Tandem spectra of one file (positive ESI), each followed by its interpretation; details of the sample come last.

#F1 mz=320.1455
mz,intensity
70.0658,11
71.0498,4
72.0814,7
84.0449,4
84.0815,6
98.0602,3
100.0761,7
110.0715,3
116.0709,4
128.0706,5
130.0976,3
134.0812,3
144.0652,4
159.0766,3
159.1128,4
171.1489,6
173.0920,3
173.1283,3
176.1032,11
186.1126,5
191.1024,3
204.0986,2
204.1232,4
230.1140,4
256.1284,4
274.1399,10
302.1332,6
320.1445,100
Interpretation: Ion formula probably C12H22N3O7+. Estimated probability 0.57. Elutes at 21 s.
Peaks: m/z 320.1445 C12H22N3O7+ precursor | m/z 274.1399 C11H20N3O5+ loss of CH2O2 | m/z 230.1140 C9H16N3O4+ loss of C3H6O3 | m/z 204.1232 C9H18NO4+ loss of C3H4N2O3 | m/z 204.0986 C7H14N3O4+ loss of C5H8O3 | m/z 191.1024 C7H15N2O4+ loss of C5H7NO3 | m/z 186.1126 C9H16NO3+ loss of C3H6N2O4 | m/z 176.1032 C6H14N3O3+ loss of C6H8O4 | m/z 173.1283 C8H17N2O2+ loss of C4H5NO5 | m/z 173.0920 C7H13N2O3+ loss of C5H9NO4 | m/z 171.1489 C9H19N2O+ loss of C3H3NO6 | m/z 159.1128 C7H15N2O2+ loss of C5H7NO5 | m/z 159.0766 C6H11N2O3+ loss of C6H11NO4 | m/z 144.0652 C6H10NO3+ loss of C6H12N2O4 | m/z 134.0812 C5H12NO3+ loss of C7H10N2O4 | m/z 130.0976 C5H12N3O+ loss of C7H10O6 | m/z 128.0706 C6H10NO2+ loss of C6H12N2O5 | m/z 116.0709 C5H10NO2+ | m/z 110.0715 C5H8N3+ | m/z 100.0761 C5H10NO+ | m/z 98.0602 C5H8NO+ | m/z 84.0815 C5H10N+ | m/z 84.0449 C4H6NO+ | m/z 72.0814 C4H10N+ | m/z 71.0498 C4H7O+ | m/z 70.0658 C4H8N+

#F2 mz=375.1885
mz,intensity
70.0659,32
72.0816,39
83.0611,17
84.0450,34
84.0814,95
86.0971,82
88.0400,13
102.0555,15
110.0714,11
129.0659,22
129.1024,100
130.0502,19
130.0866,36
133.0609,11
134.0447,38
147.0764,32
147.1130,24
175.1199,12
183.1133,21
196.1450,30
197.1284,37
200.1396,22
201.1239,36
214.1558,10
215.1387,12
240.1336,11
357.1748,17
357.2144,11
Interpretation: Tentatively Asp-Leu-Gln, CC(C)CC(NC(=O)C(N)CC(=O)O)C(=O)NC(CCC(N)=O)C(=O)O or a related isomer (C15H26N4O7, [M+H]+). Estimated probability 0.51. Elutes at 27 s.
Peaks: m/z 215.1387 C10H19N2O3+ loss of C5H8N2O4 | m/z 214.1558 C10H20N3O2+ loss of C5H7NO5 | m/z 201.1239 C9H17N2O3+ loss of C6H10N2O4 | m/z 200.1396 C9H18N3O2+ loss of C6H9NO5 | m/z 197.1284 C10H17N2O2+ loss of C5H10N2O5 | m/z 196.1450 C10H18N3O+ loss of C5H9NO6 | m/z 183.1133 C9H15N2O2+ loss of C6H12N2O5 | m/z 175.1199 C6H15N4O2+ | m/z 147.1130 C6H15N2O2+ | m/z 147.0764 C5H11N2O3+ | m/z 134.0447 C4H8NO4+ | m/z 133.0609 C4H9N2O3+ | m/z 130.0866 C6H12NO2+ | m/z 130.0502 C5H8NO3+ | m/z 129.1024 C6H13N2O+ | m/z 129.0659 C5H9N2O2+ | m/z 110.0714 C5H8N3+ | m/z 102.0555 C4H8NO2+ | m/z 88.0400 C3H6NO2+ | m/z 86.0971 C5H12N+ | m/z 84.0814 C5H10N+ | m/z 84.0450 C4H6NO+ | m/z 83.0611 C4H7N2+ | m/z 72.0816 C4H10N+ | m/z 70.0659 C4H8N+

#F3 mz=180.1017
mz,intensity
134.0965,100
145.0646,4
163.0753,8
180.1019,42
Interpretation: Tentatively N-Methylphenylalanine, CNC(Cc1ccccc1)C(=O)O or a related isomer (C10H13NO2, [M+H]+). Likely class: Carboxylic acids and derivatives. Estimated probability 0.56. Elutes at 31 s.
Ranked candidates for C10H13NO2 [M+H]+: N-Methylphenylalanine, CNC(Cc1ccccc1)C(=O)O 0.31 | not listed 0.69
Peaks: m/z 180.1019 C10H14NO2+ precursor | m/z 163.0753 C10H11O2+ loss of NH3 | m/z 145.0646 C10H9O+ loss of H2O + NH3 | m/z 134.0965 C9H12N+ loss of CH2O2

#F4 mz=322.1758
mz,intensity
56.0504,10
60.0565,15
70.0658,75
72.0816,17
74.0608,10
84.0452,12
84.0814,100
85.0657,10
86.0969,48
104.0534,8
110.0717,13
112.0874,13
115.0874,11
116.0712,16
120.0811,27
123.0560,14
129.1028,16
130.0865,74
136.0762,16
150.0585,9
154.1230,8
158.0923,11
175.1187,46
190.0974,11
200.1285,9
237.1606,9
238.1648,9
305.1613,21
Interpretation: Low-mass fragments fit 158.0923 C6H12N3O2+, 154.1230 C9H16NO+, 136.0762 C8H10NO+, 130.0865 C6H12NO2+, 129.1028 C6H13N2O+, 123.0560 C6H7N2O+, 120.0811 C8H10N+, 116.0712 C5H10NO2+, 115.0874 C5H11N2O+, 112.0874 C5H10N3+, 110.0717 C5H8N3+, 86.0969 C5H12N+, 84.0814 C5H10N+, 84.0452 C4H6NO+, 74.0608 C3H8NO+, 70.0658 C4H8N+. Often a marker: 136.0762 (tyrosine immonium), 120.0811 (phenylalanine immonium), 86.0969 (leucine or isoleucine immonium); isomers are possible. Tentative formulas, best first: C16H24N3O4+ 0.42. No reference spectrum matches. Elutes at 29 s.

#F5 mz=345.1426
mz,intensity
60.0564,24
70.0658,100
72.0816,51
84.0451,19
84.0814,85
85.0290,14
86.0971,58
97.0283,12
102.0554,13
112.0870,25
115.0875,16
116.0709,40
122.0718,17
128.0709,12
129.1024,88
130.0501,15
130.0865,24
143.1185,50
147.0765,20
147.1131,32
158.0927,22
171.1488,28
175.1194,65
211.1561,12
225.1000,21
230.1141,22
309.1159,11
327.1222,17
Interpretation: Ion formula probably C13H26KN2O6+. This ion alone may not settle the call. Estimated probability 0.54. Elutes at 21 s.
Peaks: m/z 225.1000 C9H18KN2O2+ loss of C4H8O4 | m/z 171.1488 C9H19N2O+ loss of C4H7KO5 | m/z 147.1131 C6H15N2O2+ loss of C7H11KO4 | m/z 147.0765 C5H11N2O3+ loss of C8H15KO3 | m/z 143.1185 C7H15N2O+ | m/z 130.0865 C6H12NO2+ | m/z 130.0501 C5H8NO3+ | m/z 129.1024 C6H13N2O+ | m/z 128.0709 C6H10NO2+ | m/z 116.0709 C5H10NO2+ | m/z 115.0875 C5H11N2O+ | m/z 102.0554 C4H8NO2+ | m/z 97.0283 C5H5O2+ | m/z 86.0971 C5H12N+ | m/z 85.0290 C4H5O2+ | m/z 84.0814 C5H10N+ | m/z 84.0451 C4H6NO+ | m/z 72.0816 C4H10N+ | m/z 70.0658 C4H8N+

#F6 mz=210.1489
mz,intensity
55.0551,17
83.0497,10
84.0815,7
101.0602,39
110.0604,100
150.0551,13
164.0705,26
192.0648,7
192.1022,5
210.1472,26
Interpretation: Ion formula probably C12H20NO2+. Estimated probability 0.84. Elutes at 25 s.
Peaks: m/z 210.1472 C12H20NO2+ precursor | m/z 110.0604 C6H8NO+ loss of C6H12O | m/z 101.0602 C5H9O2+ loss of C7H11N | m/z 84.0815 C5H10N+ loss of C7H10O2 | m/z 83.0497 C5H7O+ loss of C7H13NO | m/z 55.0551 C4H7+ loss of C8H13NO2

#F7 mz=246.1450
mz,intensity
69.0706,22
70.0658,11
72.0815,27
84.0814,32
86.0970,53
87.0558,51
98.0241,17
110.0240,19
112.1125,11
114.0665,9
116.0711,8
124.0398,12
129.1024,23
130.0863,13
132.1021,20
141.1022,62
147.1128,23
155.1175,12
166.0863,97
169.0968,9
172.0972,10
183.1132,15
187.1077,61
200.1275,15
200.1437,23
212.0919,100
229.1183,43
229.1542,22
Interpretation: C10H20N3O4+; most likely C10H19N3O4 as [M+H]+. No structure assigned. Likely class: Carboxylic acids and derivatives. Estimated probability 0.95. Elutes at 32 s.
Ranked candidates for C10H19N3O4 [M+H]+: Asparaginyl-Isoleucine, CCC(C)C(NC(=O)C(N)CC(N)=O)C(=O)O 0.18 | Asn-Leu, CC(C)CC(NC(=O)C(N)CC(N)=O)C(=O)O 0.04 | not listed 0.78
Peaks: m/z 229.1183 C10H17N2O4+ loss of NH3 | m/z 187.1077 C8H15N2O3+ loss of C2H5NO | m/z 183.1132 C9H15N2O2+ loss of CH5NO2 | m/z 172.0972 C8H14NO3+ loss of C2H6N2O | m/z 169.0968 C8H13N2O2+ loss of C2H7NO2 | m/z 166.0863 C9H12NO2+ loss of CH8N2O2 | m/z 155.1175 C8H15N2O+ loss of C2H5NO3 | m/z 147.1128 C6H15N2O2+ loss of C4H5NO2 | m/z 141.1022 C7H13N2O+ loss of C3H7NO3 | m/z 132.1021 C6H14NO2+ loss of C4H6N2O2 | m/z 130.0863 C6H12NO2+ loss of C4H8N2O2 | m/z 129.1024 C6H13N2O+ loss of C4H7NO3 | m/z 124.0398 C6H6NO2+ loss of C4H14N2O2 | m/z 116.0711 C5H10NO2+ loss of C5H10N2O2 | m/z 114.0665 C4H8N3O+ loss of C6H12O3 | m/z 112.1125 C7H14N+ loss of C3H6N2O4 | m/z 110.0240 C5H4NO2+ loss of C5H16N2O2 | m/z 98.0241 C4H4NO2+ loss of C6H16N2O2 | m/z 87.0558 C3H7N2O+ loss of C7H13NO3 | m/z 86.0970 C5H12N+ loss of C5H8N2O4 | m/z 84.0814 C5H10N+ loss of C5H10N2O4 | m/z 72.0815 C4H10N+ loss of C6H10N2O4 | m/z 70.0658 C4H8N+ loss of C6H12N2O4 | m/z 69.0706 C5H9+ loss of C5H11N3O4

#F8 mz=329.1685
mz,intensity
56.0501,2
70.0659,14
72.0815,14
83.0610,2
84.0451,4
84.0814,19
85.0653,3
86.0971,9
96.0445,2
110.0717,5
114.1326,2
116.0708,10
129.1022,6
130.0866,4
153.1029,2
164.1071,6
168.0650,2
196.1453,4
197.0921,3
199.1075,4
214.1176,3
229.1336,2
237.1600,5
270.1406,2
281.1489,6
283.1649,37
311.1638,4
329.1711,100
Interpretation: Losses from the precursor: CH2O2 to 283.1649. Low-mass fragments fit 164.1071 C10H14NO+, 153.1029 C8H13N2O+, 130.0866 C6H12NO2+, 129.1022 C6H13N2O+, 116.0708 C5H10NO2+, 110.0717 C5H8N3+, 96.0445 C5H6NO+, 86.0971 C5H12N+, 85.0653 C5H9O+, 84.0814 C5H10N+, 84.0451 C4H6NO+, 83.0610 C4H7N2+, 72.0815 C4H10N+, 70.0659 C4H8N+, 56.0501 C3H6N+. Often a marker: 86.0971 (leucine or isoleucine immonium), 84.0814 (lysine or pipecolate immonium), 70.0659 (proline immonium); isomers are possible. No formula scored well. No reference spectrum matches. Elutes at 27 s.

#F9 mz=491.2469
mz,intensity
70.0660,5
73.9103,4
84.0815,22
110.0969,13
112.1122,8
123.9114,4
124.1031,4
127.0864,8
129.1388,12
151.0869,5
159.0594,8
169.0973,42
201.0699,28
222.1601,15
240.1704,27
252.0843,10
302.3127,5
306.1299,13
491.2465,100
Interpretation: Low-mass fragments fit 169.0973 C8H13N2O2+, 151.0869 C8H11N2O+, 129.1388 C7H17N2+, 112.1122 C7H14N+, 110.0969 C7H12N+, 84.0815 C5H10N+. Often a marker: 84.0815 (lysine or pipecolate immonium); isomers are possible. Tentative formulas, best first: C28H35N4O2S+ 0.08. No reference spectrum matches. Elutes at 22 s.

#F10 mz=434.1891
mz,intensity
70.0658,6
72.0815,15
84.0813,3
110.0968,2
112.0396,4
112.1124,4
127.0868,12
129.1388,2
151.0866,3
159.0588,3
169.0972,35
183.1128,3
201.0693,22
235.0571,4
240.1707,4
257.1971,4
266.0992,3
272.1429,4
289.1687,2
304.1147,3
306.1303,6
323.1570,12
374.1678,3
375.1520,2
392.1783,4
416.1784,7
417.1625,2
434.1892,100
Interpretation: C17H32N5O4S2+; most likely C17H31N5O4S2 as [M+H]+. No structure assigned. Likely class: Carboxylic acids and derivatives. Estimated probability 0.87. Elutes at 25 s.
Peaks: m/z 434.1892 C17H32N5O4S2+ precursor | m/z 417.1625 C17H29N4O4S2+ loss of NH3 | m/z 416.1784 C17H30N5O3S2+ loss of H2O | m/z 392.1783 C15H30N5O3S2+ loss of C2H2O | m/z 375.1520 C15H27N4O3S2+ loss of C2H5NO | m/z 374.1678 C15H28N5O2S2+ loss of C2H4O2 | m/z 323.1570 C12H27N4O2S2+ loss of C5H5NO2 | m/z 306.1303 C12H24N3O2S2+ loss of C5H8N2O2 | m/z 304.1147 C12H22N3O2S2+ loss of C5H10N2O2 | m/z 289.1687 C12H25N4O2S+ loss of C5H7NO2S | m/z 272.1429 C12H22N3O2S+ loss of C5H10N2O2S | m/z 266.0992 C9H20N3O2S2+ loss of C8H12N2O2 | m/z 257.1971 C12H25N4O2+ loss of C5H7NO2S2 | m/z 240.1707 C12H22N3O2+ loss of C5H10N2O2S2 | m/z 235.0571 C8H15N2O2S2+ loss of C9H17N3O2 | m/z 183.1128 C9H15N2O2+ | m/z 169.0972 C8H13N2O2+ | m/z 159.0588 C6H11N2OS+ | m/z 151.0866 C8H11N2O+ | m/z 129.1388 C7H17N2+ | m/z 127.0868 C6H11N2O+ | m/z 112.1124 C7H14N+ | m/z 112.0396 C5H6NO2+ | m/z 110.0968 C7H12N+ | m/z 84.0813 C5H10N+ | m/z 72.0815 C4H10N+ | m/z 70.0658 C4H8N+

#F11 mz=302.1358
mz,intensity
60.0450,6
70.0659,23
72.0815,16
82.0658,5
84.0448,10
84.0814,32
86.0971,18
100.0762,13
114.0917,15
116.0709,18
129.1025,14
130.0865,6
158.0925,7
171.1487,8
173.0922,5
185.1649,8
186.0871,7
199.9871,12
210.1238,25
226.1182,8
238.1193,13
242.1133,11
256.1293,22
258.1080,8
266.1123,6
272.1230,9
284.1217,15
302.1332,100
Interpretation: Losses from the precursor: CH2O2 + H2O to 238.1193. Low-mass fragments fit 173.0922 C7H13N2O3+, 158.0925 C6H12N3O2+, 130.0865 C6H12NO2+, 129.1025 C6H13N2O+, 116.0709 C5H10NO2+, 114.0917 C6H12NO+, 100.0762 C5H10NO+, 86.0971 C5H12N+, 84.0814 C5H10N+, 84.0448 C4H6NO+, 82.0658 C5H8N+, 72.0815 C4H10N+, 70.0659 C4H8N+, 60.0450 C2H6NO+. Often a marker: 86.0971 (leucine or isoleucine immonium), 84.0814 (lysine or pipecolate immonium), 84.0448 (glutamate or glutamine fragment); isomers are possible. Tentative formulas, best first: C15H21NNaO4+ 0.08. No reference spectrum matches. Elutes at 22 s.

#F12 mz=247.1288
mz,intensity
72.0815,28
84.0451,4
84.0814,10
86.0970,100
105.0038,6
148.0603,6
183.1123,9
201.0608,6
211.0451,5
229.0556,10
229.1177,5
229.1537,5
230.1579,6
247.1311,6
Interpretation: C10H19N2O5+; most likely C10H18N2O5 as [M+H]+. No structure assigned. Likely class: Carboxylic acids and derivatives. Estimated probability 0.95. Elutes at 24 s.
Ranked candidates for C10H18N2O5 [M+H]+: Ile-Asp, CCC(C)C(N)C(=O)NC(CC(=O)O)C(=O)O 0.13 | Leu-Asp, CC(C)CC(N)C(=O)NC(CC(=O)O)C(=O)O 0.11 | Asp-Ile, CCC(C)C(NC(=O)C(N)CC(=O)O)C(=O)O 0.07 | not listed 0.69
Peaks: m/z 247.1311 C10H19N2O5+ precursor | m/z 183.1123 C9H15N2O2+ loss of CH2O2 + H2O | m/z 148.0603 C5H10NO4+ loss of C5H9NO | m/z 86.0970 C5H12N+ loss of C5H7NO5 | m/z 84.0814 C5H10N+ loss of C5H9NO5 | m/z 84.0451 C4H6NO+ loss of C6H13NO4 | m/z 72.0815 C4H10N+ loss of C6H9NO5

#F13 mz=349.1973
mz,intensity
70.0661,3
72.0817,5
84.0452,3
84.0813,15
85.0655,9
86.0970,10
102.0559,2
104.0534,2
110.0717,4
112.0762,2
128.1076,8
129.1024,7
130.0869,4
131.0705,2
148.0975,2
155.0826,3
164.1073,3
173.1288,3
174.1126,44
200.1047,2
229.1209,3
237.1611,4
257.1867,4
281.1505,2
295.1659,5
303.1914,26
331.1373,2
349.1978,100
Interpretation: C15H29N2O7+; most likely C15H28N2O7 as [M+H]+. No structure assigned. Likely class: Carboxylic acids and derivatives. Estimated probability 0.85. Elutes at 28 s.
Peaks: m/z 349.1978 C15H29N2O7+ precursor | m/z 303.1914 C14H27N2O5+ loss of CH2O2 | m/z 295.1659 C15H23N2O4+ loss of 3 H2O | m/z 281.1505 C14H21N2O4+ loss of CH8O3 | m/z 257.1867 C13H25N2O3+ loss of C2H4O4 | m/z 237.1611 C13H21N2O2+ loss of C2H8O5 | m/z 174.1126 C8H16NO3+ loss of C7H13NO4 | m/z 173.1288 C8H17N2O2+ loss of C7H12O5 | m/z 164.1073 C10H14NO+ loss of C5H15NO6 | m/z 155.0826 C7H11N2O2+ loss of C8H18O5 | m/z 148.0975 C6H14NO3+ | m/z 131.0705 C6H11O3+ | m/z 130.0869 C6H12NO2+ | m/z 129.1024 C6H13N2O+ | m/z 128.1076 C7H14NO+ | m/z 112.0762 C6H10NO+ | m/z 102.0559 C4H8NO2+ | m/z 86.0970 C5H12N+ | m/z 85.0655 C5H9O+ | m/z 84.0813 C5H10N+ | m/z 84.0452 C4H6NO+ | m/z 72.0817 C4H10N+ | m/z 70.0661 C4H8N+

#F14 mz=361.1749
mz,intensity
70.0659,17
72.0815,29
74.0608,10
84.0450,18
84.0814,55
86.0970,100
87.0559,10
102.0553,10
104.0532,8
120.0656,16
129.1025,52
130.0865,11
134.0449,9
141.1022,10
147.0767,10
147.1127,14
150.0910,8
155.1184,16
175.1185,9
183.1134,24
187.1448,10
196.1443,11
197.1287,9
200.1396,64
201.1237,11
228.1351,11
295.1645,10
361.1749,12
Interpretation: Low-mass fragments fit 155.1184 C8H15N2O+, 147.1127 C6H15N2O2+, 147.0767 C5H11N2O3+, 141.1022 C7H13N2O+, 130.0865 C6H12NO2+, 129.1025 C6H13N2O+, 120.0656 C4H10NO3+, 102.0553 C4H8NO2+, 87.0559 C3H7N2O+, 86.0970 C5H12N+, 84.0814 C5H10N+, 84.0450 C4H6NO+, 74.0608 C3H8NO+, 72.0815 C4H10N+, 70.0659 C4H8N+. Often a marker: 86.0970 (leucine or isoleucine immonium), 84.0814 (lysine or pipecolate immonium), 84.0450 (glutamate or glutamine fragment); isomers are possible. No formula scored well. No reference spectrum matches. Elutes at 28 s.

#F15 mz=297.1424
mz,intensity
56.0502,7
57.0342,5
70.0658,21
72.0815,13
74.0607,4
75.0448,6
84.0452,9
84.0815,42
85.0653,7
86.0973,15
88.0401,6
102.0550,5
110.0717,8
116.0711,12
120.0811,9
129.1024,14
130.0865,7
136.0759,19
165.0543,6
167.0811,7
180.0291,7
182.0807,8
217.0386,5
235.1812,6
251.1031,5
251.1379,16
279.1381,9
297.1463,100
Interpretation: Losses from the precursor: CH2O2 to 251.1379. Low-mass fragments fit 130.0865 C6H12NO2+, 129.1024 C6H13N2O+, 120.0811 C8H10N+, 116.0711 C5H10NO2+, 110.0717 C5H8N3+, 102.0550 C4H8NO2+, 88.0401 C3H6NO2+, 86.0973 C5H12N+, 85.0653 C5H9O+, 84.0815 C5H10N+, 84.0452 C4H6NO+, 75.0448 C3H7O2+, 74.0607 C3H8NO+, 72.0815 C4H10N+, 70.0658 C4H8N+, 57.0342 C3H5O+, 56.0502 C3H6N+. Often a marker: 120.0811 (phenylalanine immonium), 110.0717 (histidine immonium), 86.0973 (leucine or isoleucine immonium); isomers are possible. No formula scored well. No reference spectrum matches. Elutes at 29 s.

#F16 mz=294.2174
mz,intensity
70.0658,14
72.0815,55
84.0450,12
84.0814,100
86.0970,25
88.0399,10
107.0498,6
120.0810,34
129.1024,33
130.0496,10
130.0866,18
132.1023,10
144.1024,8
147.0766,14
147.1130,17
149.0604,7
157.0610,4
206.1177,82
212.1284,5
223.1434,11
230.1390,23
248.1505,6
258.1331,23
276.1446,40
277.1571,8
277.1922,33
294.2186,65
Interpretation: C16H28N3O2+; most likely C16H27N3O2 as [M+H]+. No structure assigned. A better scan would help confirm this. Estimated probability 0.90. Elutes at 28 s.
Ranked candidates for C16H27N3O2 [M+H]+: NCCCCNCCCNC(=O)CCc1ccc(O)cc1 (in silico) 0.15 | NCCCNCCCCNC(=O)CCc1ccc(O)cc1 (in silico) 0.04 | not listed 0.81
Peaks: m/z 294.2186 C16H28N3O2+ precursor | m/z 277.1922 C16H25N2O2+ loss of NH3 | m/z 206.1177 C12H16NO2+ loss of C4H12N2 | m/z 149.0604 C9H9O2+ loss of C7H19N3 | m/z 147.1130 C6H15N2O2+ loss of C10H13N | m/z 144.1024 C7H14NO2+ loss of C9H14N2 | m/z 132.1023 C6H14NO2+ loss of C10H14N2 | m/z 130.0866 C6H12NO2+ loss of C10H16N2 | m/z 129.1024 C6H13N2O+ loss of C10H15NO | m/z 120.0810 C8H10N+ loss of C8H18N2O2 | m/z 107.0498 C7H7O+ loss of C9H21N3O | m/z 88.0399 C3H6NO2+ | m/z 86.0970 C5H12N+ | m/z 84.0814 C5H10N+ | m/z 84.0450 C4H6NO+ | m/z 72.0815 C4H10N+ | m/z 70.0658 C4H8N+

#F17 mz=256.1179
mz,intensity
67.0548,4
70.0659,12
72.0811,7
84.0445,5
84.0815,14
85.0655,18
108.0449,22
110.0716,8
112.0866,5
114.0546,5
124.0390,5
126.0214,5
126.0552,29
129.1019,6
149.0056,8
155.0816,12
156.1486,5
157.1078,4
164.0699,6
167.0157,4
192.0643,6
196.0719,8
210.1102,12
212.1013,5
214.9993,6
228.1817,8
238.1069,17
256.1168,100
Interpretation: Losses from the precursor: H2O to 238.1069. Tentative formulas, best first: C12H18NO5+ 0.92. Top candidate: [M+H]+ of C12H17NO5. If C12H18NO5+: fragment formulas: 238.1069 C12H16NO4+, 126.0552 C6H8NO2+, 124.0390 C6H6NO2+, 114.0546 C5H8NO2+, 108.0449 C6H6NO+, 85.0655 C5H9O+, 84.0815 C5H10N+, 84.0445 C4H6NO+, 72.0811 C4H10N+, 70.0659 C4H8N+, 67.0548 C5H7+. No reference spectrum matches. Elutes at 26 s.

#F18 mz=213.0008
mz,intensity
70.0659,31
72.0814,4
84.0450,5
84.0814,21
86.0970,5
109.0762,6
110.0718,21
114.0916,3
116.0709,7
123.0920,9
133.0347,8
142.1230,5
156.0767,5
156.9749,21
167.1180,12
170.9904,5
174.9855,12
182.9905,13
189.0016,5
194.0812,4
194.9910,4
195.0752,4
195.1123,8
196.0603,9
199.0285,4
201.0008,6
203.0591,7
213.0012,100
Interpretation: Losses from the precursor: H2O to 194.9910, CH2O to 182.9905, C2H2O to 170.9904, HPO3 to 133.0347. No formula scored well. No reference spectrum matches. Elutes at 22 s.

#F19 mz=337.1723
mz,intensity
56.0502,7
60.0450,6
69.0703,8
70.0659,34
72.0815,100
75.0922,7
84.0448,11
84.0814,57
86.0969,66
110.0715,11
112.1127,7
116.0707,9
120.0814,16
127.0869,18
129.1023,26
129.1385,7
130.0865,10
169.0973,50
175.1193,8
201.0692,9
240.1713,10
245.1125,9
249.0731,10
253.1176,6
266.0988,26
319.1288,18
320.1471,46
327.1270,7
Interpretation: Losses from the precursor: NH3 to 320.1471. Tentative formulas, best first: C12H25N4O7+ 0.69; C15H26N2NaO5+ 0.14. Top candidate: [M+H]+ of C12H24N4O7. If C12H25N4O7+: assigned ions: 320.1471 C12H22N3O7+, 266.0988 C8H16N3O7+, 249.0731 C8H13N2O7+, 175.1193 C6H15N4O2+, 169.0973 C8H13N2O2+, 130.0865 C6H12NO2+, 129.1385 C7H17N2+, 129.1023 C6H13N2O+, 127.0869 C6H11N2O+, 120.0814 C8H10N+, 116.0707 C5H10NO2+, 112.1127 C7H14N+, 110.0715 C5H8N3+, 86.0969 C5H12N+, 84.0814 C5H10N+, 84.0448 C4H6NO+, 75.0922 C3H11N2+, 72.0815 C4H10N+, 70.0659 C4H8N+, 69.0703 C5H9+, 60.0450 C2H6NO+, 56.0502 C3H6N+. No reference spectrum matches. Elutes at 28 s.

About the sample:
Organism: Homo sapiens
Mass spectrometer: Q Exactive
Sample: extract: methanol-water (1:1); treatment: anti-inflammatory diet; time: visit T3; material: feces; clinical group: rheumatoid arthritis; method: C18 reverse phase, ESI positive, Q Exactive
Study: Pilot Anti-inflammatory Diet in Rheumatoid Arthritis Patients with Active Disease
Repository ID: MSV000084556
